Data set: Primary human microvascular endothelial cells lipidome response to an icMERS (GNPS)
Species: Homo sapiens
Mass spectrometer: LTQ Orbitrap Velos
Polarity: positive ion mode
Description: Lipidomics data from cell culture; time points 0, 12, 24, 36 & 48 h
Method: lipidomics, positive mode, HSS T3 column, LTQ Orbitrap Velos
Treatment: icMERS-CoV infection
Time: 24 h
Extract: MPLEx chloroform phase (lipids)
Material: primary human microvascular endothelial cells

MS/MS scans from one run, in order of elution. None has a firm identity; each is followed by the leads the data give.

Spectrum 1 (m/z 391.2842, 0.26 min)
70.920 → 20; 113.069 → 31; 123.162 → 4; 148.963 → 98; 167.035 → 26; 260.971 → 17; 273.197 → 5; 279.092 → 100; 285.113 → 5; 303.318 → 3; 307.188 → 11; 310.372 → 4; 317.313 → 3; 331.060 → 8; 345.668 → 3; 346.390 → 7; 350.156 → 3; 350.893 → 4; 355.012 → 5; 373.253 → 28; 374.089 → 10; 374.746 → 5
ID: Best ion formula, uncertain: C24H39O4+. This scan alone may not settle the call. Some main peaks are unassigned, so the spectrum may be mixed.

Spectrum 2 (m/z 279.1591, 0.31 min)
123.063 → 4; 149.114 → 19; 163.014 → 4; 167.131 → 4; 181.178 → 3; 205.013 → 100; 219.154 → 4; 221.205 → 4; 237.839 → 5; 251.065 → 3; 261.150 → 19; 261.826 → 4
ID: Best ion formula, uncertain: C16H23O4+. This scan alone may not settle the call. Some main peaks are unassigned, so the spectrum may be mixed.

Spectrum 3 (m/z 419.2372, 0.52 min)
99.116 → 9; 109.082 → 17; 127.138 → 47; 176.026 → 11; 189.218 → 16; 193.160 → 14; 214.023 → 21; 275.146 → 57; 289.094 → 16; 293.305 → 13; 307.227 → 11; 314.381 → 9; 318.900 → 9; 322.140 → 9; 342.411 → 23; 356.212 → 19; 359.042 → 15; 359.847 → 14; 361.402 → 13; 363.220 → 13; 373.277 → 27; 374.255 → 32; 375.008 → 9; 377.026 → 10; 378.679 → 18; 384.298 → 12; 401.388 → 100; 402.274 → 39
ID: By mass alone: 99.116 C7H15+.

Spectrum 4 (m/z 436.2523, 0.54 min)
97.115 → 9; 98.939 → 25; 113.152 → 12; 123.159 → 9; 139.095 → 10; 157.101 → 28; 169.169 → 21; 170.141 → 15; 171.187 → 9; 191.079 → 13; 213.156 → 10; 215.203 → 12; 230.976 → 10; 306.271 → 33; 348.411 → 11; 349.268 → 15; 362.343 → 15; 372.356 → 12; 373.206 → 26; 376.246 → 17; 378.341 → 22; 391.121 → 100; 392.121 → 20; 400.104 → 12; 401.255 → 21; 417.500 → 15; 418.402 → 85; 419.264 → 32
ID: By mass alone: 169.169 C10H21N2+, 157.101 C12H13+.

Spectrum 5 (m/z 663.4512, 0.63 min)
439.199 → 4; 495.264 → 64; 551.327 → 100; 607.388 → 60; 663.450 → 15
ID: [M+H]+ of C42H63O4P; probably Tris(2,4-di-tert-butylphenyl)phosphate, CC(C)(C)c1ccc(OP(=O)(Oc2ccc(C(C)(C)C)cc2C(C)(C)C)Oc2ccc(C(C)(C)C)cc2C(C)(C)C)c(C(C)(C)C)c1 or a near isomer.
Ranked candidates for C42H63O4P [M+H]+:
  Tris(2,4-di-tert-butylphenyl)phosphate, CC(C)(C)c1ccc(OP(=O)(Oc2ccc(C(C)(C)C)cc2C(C)(C)C)Oc2ccc(C(C)(C)C)cc2C(C)(C)C)c(C(C)(C)C)c1 (40%)
  tris(3,5-ditert-butylphenyl) phosphate, CC(C)(C)c1cc(OP(=O)(Oc2cc(C(C)(C)C)cc(C(C)(C)C)c2)Oc2cc(C(C)(C)C)cc(C(C)(C)C)c2)cc(C(C)(C)C)c1 (4%)
  not listed (56%)
Fragment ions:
  495.264: C30H40O4P+
  551.327: C34H48O4P+
  607.388: C38H56O4P+ loss of C4H8
  663.450: C42H64O4P+ precursor

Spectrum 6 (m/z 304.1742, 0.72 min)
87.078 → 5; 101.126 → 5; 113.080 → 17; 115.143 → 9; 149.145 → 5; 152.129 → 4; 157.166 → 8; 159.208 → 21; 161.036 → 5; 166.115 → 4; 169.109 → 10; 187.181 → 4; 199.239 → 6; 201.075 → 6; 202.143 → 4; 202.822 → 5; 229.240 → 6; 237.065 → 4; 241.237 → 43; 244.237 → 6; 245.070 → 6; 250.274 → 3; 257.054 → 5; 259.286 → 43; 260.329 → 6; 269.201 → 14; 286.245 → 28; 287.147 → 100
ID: Best ion formula, uncertain: C14H26NO6+. Some main peaks are unassigned, so the spectrum may be mixed.

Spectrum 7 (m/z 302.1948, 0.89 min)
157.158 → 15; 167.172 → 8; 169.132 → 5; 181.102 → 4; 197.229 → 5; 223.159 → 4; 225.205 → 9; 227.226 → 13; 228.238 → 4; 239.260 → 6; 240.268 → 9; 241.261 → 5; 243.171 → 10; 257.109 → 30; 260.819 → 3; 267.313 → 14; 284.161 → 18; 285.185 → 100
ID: Best ion formula, uncertain: C15H28NO5+. Some main peaks are unassigned, so the spectrum may be mixed.

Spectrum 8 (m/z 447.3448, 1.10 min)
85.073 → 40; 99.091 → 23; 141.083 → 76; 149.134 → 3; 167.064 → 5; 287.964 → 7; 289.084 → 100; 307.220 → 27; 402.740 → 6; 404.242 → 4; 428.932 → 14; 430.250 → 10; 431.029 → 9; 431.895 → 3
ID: Best ion formula, uncertain: C28H47O4+. This scan alone may not settle the call. Some main peaks are unassigned, so the spectrum may be mixed.

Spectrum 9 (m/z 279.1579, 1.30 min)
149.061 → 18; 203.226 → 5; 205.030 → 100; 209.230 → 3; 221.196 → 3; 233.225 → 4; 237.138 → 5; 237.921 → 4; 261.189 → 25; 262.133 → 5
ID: Composition C16H23O4+; not identified further. This scan alone may not settle the call. Some main peaks are unassigned, so the spectrum may be mixed.

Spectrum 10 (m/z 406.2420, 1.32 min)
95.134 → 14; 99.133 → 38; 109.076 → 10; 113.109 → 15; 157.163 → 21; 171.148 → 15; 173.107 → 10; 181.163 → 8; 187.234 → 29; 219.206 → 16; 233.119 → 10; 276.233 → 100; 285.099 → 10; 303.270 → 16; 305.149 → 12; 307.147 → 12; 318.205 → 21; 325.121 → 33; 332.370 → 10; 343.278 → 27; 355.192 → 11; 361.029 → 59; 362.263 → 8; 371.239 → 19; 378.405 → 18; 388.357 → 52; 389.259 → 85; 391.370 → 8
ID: By mass alone: 173.107 C11H13N2+, 109.076 C6H9N2+.

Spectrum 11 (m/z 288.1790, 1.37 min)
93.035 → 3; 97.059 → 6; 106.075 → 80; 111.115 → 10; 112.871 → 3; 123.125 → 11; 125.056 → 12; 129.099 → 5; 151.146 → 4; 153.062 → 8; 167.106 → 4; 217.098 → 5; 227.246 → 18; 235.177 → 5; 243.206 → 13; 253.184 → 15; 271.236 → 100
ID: Best ion formula, uncertain: C14H26NO5+. This scan alone may not settle the call. Some main peaks are unassigned, so the spectrum may be mixed.

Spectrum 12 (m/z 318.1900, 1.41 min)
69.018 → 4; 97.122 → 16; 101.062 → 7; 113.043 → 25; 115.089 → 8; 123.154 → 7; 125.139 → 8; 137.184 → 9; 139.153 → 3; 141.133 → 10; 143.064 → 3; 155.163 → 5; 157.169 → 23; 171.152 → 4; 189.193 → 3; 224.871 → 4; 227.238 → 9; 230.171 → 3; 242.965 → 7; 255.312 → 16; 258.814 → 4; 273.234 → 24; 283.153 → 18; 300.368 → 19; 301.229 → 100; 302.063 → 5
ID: Best ion formula, uncertain: C15H28NO6+. This scan alone may not settle the call. Some main peaks are unassigned, so the spectrum may be mixed.

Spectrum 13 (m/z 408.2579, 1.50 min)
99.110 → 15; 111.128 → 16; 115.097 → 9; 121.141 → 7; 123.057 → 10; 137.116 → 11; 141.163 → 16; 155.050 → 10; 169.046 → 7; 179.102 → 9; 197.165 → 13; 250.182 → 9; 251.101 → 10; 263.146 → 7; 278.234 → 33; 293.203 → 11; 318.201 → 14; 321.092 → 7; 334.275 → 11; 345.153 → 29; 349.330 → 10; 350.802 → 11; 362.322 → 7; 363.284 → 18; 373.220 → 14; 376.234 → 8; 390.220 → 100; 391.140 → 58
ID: By mass alone: 115.097 C4H11N4+.

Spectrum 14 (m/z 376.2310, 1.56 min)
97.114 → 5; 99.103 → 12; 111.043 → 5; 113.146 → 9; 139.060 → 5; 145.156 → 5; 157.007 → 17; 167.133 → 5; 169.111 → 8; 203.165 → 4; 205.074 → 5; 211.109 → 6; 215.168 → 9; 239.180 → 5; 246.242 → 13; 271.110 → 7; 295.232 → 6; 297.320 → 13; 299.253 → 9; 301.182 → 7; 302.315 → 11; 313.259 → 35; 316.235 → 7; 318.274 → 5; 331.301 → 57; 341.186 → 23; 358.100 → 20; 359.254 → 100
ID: Best ion formula, uncertain: C18H34NO7+. This scan alone may not settle the call.

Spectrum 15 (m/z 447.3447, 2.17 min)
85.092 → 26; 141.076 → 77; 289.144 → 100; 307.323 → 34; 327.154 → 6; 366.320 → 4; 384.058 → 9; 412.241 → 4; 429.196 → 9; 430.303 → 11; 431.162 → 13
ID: Best ion formula, uncertain: C28H47O4+. This scan alone may not settle the call. Some main peaks are unassigned, so the spectrum may be mixed.

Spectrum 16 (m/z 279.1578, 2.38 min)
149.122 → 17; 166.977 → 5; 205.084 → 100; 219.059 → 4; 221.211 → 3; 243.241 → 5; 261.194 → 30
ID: Best ion formula, uncertain: C16H23O4+.

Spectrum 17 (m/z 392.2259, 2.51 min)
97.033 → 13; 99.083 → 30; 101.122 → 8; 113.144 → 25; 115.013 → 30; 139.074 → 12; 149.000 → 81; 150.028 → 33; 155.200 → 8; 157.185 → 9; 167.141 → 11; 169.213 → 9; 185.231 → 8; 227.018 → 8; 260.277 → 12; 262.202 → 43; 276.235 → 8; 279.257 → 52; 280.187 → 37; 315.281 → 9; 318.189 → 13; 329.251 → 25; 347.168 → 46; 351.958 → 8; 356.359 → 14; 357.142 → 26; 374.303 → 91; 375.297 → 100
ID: Neutral losses: C2H7N to 347.168.

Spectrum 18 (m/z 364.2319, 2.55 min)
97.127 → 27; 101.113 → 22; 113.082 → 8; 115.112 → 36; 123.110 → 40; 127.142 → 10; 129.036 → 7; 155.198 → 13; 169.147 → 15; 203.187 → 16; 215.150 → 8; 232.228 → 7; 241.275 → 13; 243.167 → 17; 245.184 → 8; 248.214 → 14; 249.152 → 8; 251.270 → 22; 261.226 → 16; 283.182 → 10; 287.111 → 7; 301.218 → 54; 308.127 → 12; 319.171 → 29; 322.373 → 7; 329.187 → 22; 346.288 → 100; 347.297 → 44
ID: By mass alone: 115.112 C7H15O+, 113.082 C4H9N4+.

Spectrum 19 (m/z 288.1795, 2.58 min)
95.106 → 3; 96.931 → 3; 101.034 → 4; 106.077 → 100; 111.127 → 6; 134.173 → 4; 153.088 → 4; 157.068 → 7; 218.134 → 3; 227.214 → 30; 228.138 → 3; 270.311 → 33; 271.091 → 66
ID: Best ion formula, uncertain: C14H26NO5+. This scan alone may not settle the call. Some main peaks are unassigned, so the spectrum may be mixed.
